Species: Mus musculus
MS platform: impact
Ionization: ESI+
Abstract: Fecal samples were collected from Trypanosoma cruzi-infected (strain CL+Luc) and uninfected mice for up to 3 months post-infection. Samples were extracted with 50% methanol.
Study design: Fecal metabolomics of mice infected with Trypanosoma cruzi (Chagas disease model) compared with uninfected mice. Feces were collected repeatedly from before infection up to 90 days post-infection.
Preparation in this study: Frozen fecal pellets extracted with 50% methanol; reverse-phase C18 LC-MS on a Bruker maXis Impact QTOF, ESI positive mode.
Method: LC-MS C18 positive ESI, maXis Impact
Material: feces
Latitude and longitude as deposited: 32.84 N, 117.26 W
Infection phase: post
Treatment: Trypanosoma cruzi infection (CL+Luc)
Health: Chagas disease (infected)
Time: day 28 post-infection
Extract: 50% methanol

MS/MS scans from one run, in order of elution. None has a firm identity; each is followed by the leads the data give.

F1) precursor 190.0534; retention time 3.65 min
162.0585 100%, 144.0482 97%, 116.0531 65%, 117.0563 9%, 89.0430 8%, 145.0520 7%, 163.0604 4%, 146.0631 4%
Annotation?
Reads as metal adduct ion.

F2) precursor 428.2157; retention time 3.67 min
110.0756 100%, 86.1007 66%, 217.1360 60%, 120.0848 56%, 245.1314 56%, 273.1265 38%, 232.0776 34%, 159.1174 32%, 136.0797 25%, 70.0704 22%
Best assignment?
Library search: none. Formula: undetermined.

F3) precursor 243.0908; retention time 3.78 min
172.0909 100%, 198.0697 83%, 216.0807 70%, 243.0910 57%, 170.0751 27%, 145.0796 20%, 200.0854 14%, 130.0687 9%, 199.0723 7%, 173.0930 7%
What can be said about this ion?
Ion formula probably C12H11N4O2+. A better scan would help confirm this. Much of the strong signal is not assigned to this ion.
